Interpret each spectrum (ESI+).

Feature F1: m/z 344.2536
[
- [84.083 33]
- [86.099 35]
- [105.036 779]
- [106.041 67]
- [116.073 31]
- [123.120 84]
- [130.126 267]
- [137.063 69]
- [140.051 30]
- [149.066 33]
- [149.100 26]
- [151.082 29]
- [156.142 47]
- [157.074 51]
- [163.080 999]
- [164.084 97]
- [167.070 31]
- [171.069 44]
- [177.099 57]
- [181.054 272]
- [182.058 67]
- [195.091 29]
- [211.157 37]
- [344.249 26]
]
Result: Ion formula C17H34N3O4+; adduct and structure open. This scan alone may not settle the call. Some main peaks are unassigned, so the spectrum may be mixed. Observed at 3.3 min.

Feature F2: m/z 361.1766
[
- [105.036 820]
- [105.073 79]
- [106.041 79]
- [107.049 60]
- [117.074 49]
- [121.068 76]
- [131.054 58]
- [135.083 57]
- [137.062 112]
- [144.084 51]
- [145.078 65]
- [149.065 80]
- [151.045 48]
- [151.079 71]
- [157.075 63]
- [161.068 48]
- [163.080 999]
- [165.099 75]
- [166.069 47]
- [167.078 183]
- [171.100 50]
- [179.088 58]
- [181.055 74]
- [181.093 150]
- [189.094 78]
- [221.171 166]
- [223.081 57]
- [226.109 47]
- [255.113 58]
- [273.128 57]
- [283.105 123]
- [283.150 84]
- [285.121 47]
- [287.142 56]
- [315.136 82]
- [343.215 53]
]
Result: Ion formula probably C19H25N2O5+. The call may need more than this one scan. Some main peaks are unassigned, so the spectrum may be mixed. Observed at 3.3 min.

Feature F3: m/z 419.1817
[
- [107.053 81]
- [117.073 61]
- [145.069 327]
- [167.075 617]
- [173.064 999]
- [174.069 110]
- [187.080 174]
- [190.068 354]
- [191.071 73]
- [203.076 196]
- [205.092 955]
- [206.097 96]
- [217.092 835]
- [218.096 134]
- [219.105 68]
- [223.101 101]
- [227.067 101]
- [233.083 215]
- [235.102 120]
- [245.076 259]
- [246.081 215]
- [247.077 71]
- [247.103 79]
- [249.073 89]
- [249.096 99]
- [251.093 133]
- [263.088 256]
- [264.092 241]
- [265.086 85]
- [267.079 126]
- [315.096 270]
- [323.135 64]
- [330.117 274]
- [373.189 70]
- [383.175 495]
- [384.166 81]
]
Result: Candidate ion formulas, none certain: C22H25F2N2O4+, score 0.52; C22H28FN2O3S+, score 0.46. Top candidate: [M+H]+ of C22H24F2N2O4. If C22H25F2N2O4+: assigned ions: 323.135 C20H17F2N2+, 315.096 C17H13F2N2O2+, 263.088 C15H13F2O2+, 249.073 C14H11F2O2+, 247.103 C14H13F2N2+, 233.083 C13H13O4+, 227.067 C15H9F2+, 117.073 C6H10FO+. Observed at 3.5 min.

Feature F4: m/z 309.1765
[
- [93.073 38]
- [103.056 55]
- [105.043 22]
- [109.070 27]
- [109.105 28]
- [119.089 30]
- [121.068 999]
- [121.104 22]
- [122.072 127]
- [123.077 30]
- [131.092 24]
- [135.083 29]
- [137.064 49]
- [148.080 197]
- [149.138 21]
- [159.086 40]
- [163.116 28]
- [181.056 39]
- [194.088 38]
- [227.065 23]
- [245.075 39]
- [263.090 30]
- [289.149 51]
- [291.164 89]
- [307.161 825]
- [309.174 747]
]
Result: Candidate ion formulas, none certain: C13H30N2O2PS+, score 0.60. Top candidate: [M+H]+ of C13H29N2O2PS. Observed at 3.6 min.

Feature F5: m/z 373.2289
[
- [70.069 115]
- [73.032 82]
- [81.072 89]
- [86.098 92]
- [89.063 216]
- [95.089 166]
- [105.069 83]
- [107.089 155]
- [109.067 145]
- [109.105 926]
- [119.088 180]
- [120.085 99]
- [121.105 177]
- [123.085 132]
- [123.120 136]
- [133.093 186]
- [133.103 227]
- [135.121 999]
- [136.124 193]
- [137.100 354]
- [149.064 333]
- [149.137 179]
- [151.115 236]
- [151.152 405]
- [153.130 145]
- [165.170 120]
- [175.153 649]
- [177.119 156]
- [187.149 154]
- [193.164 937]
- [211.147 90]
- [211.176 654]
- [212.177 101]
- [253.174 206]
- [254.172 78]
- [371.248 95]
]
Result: Neutral losses: C6H10O5 to 211.176, C6H12O6 to 193.164. Small ions: 86.098 C5H12N+, 81.072 C6H9+. Observed at 3.6 min.

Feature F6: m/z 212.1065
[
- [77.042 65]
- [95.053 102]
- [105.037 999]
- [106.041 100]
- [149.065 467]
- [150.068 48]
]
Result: Candidate ion formulas, none certain: C6H18N3O3S+, score 0.55. Top candidate: [M+H]+ of C6H17N3O3S. If C6H18N3O3S+: fragment formulas: 105.037 C4H9OS+, 77.042 C3H9S+. Observed at 3.7 min.

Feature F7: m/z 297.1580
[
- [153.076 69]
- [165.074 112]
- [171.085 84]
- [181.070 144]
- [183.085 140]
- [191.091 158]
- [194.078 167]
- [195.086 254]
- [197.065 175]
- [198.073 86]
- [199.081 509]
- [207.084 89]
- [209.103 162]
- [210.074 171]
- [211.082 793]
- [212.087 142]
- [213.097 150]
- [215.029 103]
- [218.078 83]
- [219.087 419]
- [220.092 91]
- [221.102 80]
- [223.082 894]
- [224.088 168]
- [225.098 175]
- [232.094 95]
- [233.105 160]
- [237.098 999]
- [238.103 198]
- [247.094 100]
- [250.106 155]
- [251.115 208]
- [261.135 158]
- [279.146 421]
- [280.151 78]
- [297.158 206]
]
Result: Neutral losses: H2O to 279.146, 2 H2O to 261.135, C2H6O to 251.115. Observed at 3.8 min.

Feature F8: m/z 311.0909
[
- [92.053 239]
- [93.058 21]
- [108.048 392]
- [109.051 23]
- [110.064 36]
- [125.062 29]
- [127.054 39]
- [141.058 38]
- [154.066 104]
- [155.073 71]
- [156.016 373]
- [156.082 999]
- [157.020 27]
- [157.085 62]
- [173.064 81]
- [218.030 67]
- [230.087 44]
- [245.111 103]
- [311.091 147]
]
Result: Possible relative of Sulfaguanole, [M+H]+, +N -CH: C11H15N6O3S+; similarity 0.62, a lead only. Observed at 3.9 min.

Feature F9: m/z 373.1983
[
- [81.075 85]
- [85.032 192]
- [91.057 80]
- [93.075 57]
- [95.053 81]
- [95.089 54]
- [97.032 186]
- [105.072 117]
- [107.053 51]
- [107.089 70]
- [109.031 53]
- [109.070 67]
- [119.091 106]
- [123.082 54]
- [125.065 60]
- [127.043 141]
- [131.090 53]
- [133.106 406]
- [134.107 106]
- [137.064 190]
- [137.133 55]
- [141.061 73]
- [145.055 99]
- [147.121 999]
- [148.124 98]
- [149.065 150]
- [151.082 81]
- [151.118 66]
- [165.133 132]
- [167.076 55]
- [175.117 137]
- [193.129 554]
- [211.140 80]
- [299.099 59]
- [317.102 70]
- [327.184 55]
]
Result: Ion formula probably C20H30NaO5+. Another ion of the same compound would help confirm this. Some main peaks are unassigned, so the spectrum may be mixed. Observed at 4.0 min.

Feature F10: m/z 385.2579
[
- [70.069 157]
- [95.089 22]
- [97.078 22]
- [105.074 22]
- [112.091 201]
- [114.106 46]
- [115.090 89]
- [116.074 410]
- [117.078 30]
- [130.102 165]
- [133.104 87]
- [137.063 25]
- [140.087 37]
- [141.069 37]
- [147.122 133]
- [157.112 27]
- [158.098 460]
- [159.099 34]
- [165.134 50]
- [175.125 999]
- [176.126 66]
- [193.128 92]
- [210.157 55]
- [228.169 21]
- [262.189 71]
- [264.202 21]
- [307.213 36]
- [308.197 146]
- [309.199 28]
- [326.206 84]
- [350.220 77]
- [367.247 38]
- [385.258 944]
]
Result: C17H33N6O4+; most likely C17H32N6O4 as [M+H]+. No structure assigned. Confidence 0.78. Observed at 4.1 min.
Peak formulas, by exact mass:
- 385.258 = C17H33N6O4+ (precursor)
- 350.220 = C17H28N5O3+ (H2O + NH3 lost)
- 326.206 = C16H28N3O4+ (CH5N3 lost)
- 308.197 = C16H26N3O3+ (CH7N3O lost)
- 210.157 = C6H20N5O3+ (C11H13NO lost)
- 193.128 = C6H17N4O3+ (C11H16N2O lost)
- 175.125 = C11H15N2+
- 165.134 = C5H17N4O2+
- 158.098 = C11H12N+

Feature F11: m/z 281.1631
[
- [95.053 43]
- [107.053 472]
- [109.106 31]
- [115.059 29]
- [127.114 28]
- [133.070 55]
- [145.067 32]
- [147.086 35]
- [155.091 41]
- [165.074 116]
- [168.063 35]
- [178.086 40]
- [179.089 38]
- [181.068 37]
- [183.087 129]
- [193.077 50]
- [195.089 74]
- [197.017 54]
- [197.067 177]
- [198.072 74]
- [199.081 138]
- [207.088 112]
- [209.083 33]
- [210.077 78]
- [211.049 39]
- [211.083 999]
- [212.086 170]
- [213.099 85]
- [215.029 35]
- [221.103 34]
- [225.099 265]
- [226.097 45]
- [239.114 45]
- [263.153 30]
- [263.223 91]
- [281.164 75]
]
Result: Ion formula probably C18H21N2O+. Some main peaks are unassigned, so the spectrum may be mixed. Observed at 4.1 min.

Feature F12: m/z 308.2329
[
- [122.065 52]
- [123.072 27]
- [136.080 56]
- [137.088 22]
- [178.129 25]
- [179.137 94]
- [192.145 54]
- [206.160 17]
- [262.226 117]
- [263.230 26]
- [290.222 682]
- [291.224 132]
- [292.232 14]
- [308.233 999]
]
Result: Candidate ion formulas, none certain: C17H30N3O2+, score 0.54. Top candidate: [M+H]+ of C17H29N3O2. If C17H30N3O2+: fragment formulas: 290.222 C17H28N3O+, 262.226 C16H28N3+. Neutral losses: H2O to 290.222, CH2O2 to 262.226. Observed at 4.2 min.

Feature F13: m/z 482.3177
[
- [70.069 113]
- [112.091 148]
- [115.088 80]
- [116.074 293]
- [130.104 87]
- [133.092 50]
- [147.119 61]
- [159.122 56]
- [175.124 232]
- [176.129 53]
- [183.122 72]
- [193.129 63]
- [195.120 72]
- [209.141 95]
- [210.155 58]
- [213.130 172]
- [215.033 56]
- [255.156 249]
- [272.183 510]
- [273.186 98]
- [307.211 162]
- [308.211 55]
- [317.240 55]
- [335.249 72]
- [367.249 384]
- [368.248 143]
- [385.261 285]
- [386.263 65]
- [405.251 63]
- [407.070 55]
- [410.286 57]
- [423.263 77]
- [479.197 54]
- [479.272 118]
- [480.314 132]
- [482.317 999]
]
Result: Ion formula probably C26H44NO7+. This scan alone may not settle the call. Observed at 4.3 min.

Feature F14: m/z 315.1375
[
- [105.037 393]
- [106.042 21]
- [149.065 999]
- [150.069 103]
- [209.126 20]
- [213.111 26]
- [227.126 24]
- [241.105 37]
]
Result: Ion formula probably C17H19N2O4+. This scan alone may not settle the call. Some main peaks are unassigned, so the spectrum may be mixed. Observed at 4.3 min.

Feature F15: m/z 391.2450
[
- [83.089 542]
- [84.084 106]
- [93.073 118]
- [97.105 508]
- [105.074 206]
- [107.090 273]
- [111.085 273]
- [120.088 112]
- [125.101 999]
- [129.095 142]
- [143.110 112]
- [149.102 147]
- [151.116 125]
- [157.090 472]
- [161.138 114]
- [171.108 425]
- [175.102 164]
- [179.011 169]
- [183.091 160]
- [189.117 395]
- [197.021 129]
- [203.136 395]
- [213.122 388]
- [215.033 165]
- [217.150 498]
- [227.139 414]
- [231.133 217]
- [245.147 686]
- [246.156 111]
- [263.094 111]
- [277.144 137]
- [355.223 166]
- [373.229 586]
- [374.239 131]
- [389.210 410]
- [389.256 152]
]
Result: Ion formula probably C21H36NaO5+. Another ion of the same compound would help confirm this. Some main peaks are unassigned, so the spectrum may be mixed. Observed at 4.4 min.

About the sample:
Source: Homo sapiens
Instrument: maXis
Preparation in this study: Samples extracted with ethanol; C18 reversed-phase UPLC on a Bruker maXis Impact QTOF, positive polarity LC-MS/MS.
Clinical group: healthy late preterm infant
Method: C18 RP-UPLC maXis Impact positive mode
Material: feces
Tags: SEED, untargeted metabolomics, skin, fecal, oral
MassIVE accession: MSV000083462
